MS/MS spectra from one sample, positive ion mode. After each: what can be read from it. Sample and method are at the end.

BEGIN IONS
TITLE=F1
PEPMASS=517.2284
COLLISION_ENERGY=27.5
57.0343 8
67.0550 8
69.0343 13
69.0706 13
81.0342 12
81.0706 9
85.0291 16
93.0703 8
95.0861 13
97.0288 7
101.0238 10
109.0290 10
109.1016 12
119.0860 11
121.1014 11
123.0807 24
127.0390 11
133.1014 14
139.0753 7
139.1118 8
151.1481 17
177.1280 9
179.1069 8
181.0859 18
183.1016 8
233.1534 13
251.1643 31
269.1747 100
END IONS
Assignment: Ion formula probably C24H37O12+. (p = 0.83).

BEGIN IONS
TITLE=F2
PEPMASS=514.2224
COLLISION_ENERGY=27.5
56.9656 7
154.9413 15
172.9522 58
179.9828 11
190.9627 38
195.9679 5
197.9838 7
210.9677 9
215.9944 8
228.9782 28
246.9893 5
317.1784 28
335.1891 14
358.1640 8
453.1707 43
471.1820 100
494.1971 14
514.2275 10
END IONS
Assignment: Tentative formulas, best first: C26H37NNaO6S+ (85% of fragment height).

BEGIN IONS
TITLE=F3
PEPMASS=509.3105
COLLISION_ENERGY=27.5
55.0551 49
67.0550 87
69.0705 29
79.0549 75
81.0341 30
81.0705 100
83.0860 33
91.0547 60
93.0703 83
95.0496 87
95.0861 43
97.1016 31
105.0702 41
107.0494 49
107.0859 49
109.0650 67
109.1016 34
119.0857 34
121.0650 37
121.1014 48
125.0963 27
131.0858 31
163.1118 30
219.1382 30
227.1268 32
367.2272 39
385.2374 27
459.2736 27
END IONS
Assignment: Ion formula probably C28H45O8+. (p = 0.78).

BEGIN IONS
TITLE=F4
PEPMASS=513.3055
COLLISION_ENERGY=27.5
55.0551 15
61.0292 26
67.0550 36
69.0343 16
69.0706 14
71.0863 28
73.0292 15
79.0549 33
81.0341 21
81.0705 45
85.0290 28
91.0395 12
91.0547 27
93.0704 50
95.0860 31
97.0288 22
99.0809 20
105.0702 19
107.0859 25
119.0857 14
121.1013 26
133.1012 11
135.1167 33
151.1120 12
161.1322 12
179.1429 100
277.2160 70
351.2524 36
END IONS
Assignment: Mass differences fit C6H10O5 to 351.2524. A weak lead: MGMG 18:3;O, C27H46O10, [M+H-H2O]+. (p = 0.71).

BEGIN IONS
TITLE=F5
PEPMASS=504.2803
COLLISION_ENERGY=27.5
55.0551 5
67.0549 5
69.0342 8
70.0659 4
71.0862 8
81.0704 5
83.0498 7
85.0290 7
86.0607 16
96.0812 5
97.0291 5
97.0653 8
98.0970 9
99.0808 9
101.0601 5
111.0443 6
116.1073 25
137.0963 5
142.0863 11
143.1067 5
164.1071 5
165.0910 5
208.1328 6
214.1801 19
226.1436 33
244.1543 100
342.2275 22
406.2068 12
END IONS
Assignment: Mass differences fit C6H10O5 to 342.2275. Ion formula probably C24H42NO10+. (p = 0.81).

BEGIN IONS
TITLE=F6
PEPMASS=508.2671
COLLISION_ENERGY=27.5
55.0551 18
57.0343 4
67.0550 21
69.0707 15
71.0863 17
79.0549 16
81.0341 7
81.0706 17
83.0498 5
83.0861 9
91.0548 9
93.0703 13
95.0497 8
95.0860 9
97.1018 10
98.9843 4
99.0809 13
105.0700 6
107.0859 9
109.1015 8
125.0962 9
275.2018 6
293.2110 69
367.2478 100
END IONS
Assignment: Mass differences fit C2H8NO4P to 367.2478. By mass alone: 107.0859 C8H11+, 99.0809 C6H11O+, 97.1018 C7H13+, 95.0860 C7H11+, 93.0703 C7H9+. Tentative formulas, best first: C23H43NO9P+ (74% of fragment height).

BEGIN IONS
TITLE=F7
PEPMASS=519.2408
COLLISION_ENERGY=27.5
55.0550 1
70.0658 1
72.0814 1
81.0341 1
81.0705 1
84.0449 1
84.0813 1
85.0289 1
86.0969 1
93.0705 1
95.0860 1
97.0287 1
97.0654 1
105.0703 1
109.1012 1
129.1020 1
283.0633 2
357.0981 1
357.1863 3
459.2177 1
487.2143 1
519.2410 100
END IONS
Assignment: Mass differences fit CH4O to 487.2143. By mass alone: 105.0703 C8H9+, 95.0860 C7H11+, 93.0705 C7H9+, 86.0969 C5H12N+, 85.0289 C4H5O2+. Often a marker: 86.0969 (leucine or isoleucine immonium); isomers are possible.

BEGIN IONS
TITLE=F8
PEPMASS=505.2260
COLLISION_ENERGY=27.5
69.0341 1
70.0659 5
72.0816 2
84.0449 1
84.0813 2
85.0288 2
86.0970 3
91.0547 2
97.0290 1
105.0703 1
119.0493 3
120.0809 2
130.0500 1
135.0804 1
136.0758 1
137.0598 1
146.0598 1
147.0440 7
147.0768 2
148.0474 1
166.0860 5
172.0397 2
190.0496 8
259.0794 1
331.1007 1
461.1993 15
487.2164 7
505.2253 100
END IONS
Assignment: Mass differences fit H2O to 487.2164. By mass alone: 120.0809 C8H10N+, 91.0547 C7H7+, 86.0970 C5H12N+, 85.0288 C4H5O2+, 84.0813 C5H10N+. Often a marker: 86.0970 (leucine or isoleucine immonium); isomers are possible.

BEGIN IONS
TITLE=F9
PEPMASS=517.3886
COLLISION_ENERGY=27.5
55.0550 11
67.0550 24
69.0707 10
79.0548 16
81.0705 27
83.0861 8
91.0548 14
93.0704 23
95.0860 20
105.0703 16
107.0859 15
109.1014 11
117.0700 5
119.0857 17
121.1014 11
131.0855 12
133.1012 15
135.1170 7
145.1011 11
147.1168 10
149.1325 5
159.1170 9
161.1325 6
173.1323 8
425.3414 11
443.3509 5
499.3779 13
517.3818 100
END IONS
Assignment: Mass differences fit H2O to 499.3779. By mass alone: 133.1012 C10H13+, 119.0857 C9H11+, 105.0703 C8H9+, 95.0860 C7H11+, 93.0704 C7H9+.

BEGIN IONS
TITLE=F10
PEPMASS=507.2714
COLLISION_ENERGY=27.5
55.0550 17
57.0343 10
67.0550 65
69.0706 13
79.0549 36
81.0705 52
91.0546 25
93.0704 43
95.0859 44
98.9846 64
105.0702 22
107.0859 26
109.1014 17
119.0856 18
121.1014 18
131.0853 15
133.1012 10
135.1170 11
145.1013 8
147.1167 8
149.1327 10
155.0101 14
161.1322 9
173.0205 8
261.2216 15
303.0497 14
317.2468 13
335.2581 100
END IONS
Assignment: Likely the lipid LPG 18:3 (C24H43O9P, [M+H]+). (p = 0.89).

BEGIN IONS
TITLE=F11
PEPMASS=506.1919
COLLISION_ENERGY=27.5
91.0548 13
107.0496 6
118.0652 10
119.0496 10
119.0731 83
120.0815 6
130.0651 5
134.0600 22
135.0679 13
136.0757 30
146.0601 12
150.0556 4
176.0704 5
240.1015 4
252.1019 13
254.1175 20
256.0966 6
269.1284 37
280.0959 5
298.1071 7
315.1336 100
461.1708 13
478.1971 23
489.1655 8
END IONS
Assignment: Mass differences fit CO to 478.1971, CH3NO to 461.1708. Ion formula probably C27H28N3O7+. (p = 0.76).
Ranked candidates for C27H27N3O7 [M+H]+: NC1Cc2ccc(O)c(c2)Oc2ccc(cc2)CC(C(=O)O)NC(=O)C(Cc2ccc(O)cc2)NC1=O (in silico): 12% | not listed: 88%

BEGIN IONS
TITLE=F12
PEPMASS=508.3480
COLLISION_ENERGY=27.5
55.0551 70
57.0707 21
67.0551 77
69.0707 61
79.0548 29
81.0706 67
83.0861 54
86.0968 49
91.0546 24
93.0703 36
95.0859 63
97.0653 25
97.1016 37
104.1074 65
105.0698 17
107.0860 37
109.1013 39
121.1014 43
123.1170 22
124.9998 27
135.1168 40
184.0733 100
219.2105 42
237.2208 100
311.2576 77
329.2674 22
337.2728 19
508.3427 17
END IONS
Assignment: By mass alone: 121.1014 C9H13+, 104.1074 C5H14NO+, 95.0859 C7H11+, 86.0968 C5H12N+, 83.0861 C6H11+. Often a marker: 104.1074 (choline); isomers are possible.

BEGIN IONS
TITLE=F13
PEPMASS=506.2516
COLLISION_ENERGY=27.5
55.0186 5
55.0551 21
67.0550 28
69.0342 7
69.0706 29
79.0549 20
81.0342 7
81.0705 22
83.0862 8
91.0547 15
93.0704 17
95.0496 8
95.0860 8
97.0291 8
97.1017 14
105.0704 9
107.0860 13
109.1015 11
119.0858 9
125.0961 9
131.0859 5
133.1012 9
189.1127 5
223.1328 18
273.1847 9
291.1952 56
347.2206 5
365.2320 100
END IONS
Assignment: Mass differences fit C2H8NO4P to 365.2320. By mass alone: 109.1015 C8H13+, 107.0860 C8H11+, 97.1017 C7H13+, 93.0704 C7H9+, 91.0547 C7H7+. Often a marker: 91.0547 (benzyl or tropylium); isomers are possible.

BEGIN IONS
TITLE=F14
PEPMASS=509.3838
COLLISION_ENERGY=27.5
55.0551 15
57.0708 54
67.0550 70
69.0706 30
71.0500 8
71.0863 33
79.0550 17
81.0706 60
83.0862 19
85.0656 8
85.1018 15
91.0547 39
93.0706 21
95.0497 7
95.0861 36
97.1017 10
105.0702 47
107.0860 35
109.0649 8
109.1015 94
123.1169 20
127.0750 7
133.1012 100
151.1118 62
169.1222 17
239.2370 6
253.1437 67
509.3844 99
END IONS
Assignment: Likely formula C30H52O6 ([M+H]+, ion C30H53O6+). (p = 0.81).

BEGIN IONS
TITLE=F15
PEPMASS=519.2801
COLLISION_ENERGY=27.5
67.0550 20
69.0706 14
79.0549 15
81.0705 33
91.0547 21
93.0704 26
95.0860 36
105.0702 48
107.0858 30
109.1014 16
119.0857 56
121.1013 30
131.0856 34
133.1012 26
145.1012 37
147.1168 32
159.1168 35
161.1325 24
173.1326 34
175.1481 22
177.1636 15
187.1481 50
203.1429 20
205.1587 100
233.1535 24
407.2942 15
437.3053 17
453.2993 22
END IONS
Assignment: Ion formula probably C25H43O11+. (p = 0.57).

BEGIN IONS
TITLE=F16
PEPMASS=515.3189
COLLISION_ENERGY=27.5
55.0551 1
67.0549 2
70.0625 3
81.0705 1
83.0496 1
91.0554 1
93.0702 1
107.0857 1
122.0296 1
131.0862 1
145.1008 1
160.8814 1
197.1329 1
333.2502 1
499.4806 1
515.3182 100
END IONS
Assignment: By mass alone: 131.0862 C10H11+, 107.0857 C8H11+, 93.0702 C7H9+, 83.0496 C5H7O+.

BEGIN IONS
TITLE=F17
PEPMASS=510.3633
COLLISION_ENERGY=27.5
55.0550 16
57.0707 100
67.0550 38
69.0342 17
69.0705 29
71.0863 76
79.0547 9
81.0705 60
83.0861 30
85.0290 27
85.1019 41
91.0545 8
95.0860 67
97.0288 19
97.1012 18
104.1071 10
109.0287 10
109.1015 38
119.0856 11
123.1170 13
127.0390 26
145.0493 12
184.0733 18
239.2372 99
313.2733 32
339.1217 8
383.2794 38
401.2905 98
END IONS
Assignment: [M+NH4]+ of C25H48O9; a weak lead is CCCCCCCCCCCCCCCC(=O)OCC1OC(OCC(O)CO)C(O)C(O)C1O or something close to it. (p = 0.51).
Ranked candidates for C25H48O9 [M+NH4]+: CCCCCCCCCCCCCCCC(=O)OCC1OC(OCC(O)CO)C(O)C(O)C1O: 23% | not listed: 77%

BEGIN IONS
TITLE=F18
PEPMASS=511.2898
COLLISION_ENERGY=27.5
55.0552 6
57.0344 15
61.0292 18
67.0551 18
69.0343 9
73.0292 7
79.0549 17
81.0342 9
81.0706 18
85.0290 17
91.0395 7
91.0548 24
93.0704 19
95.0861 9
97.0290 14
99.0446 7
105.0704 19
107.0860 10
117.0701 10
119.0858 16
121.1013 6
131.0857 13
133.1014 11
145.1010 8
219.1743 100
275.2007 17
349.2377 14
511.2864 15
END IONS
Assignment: Mass differences fit C6H10O5 to 349.2377. Ion formula probably C27H43O9+. (p = 0.78).

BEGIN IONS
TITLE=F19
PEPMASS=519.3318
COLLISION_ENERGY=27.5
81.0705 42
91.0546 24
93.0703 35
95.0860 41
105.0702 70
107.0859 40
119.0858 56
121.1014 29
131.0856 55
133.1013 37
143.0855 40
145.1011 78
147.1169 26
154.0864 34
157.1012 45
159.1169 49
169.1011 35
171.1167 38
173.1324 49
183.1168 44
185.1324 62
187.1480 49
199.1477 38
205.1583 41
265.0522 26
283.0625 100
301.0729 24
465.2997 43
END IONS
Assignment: By mass alone: 173.1324 C13H17+, 145.1011 C11H13+, 131.0856 C10H11+, 119.0858 C9H11+, 105.0702 C8H9+.

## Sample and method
Species named by the depositors: Vachellia farnesiana
Instrument: Q Exactive
Study: Reference metabolome of Vachellia farnesiana, several tissues, redundant spectra removed
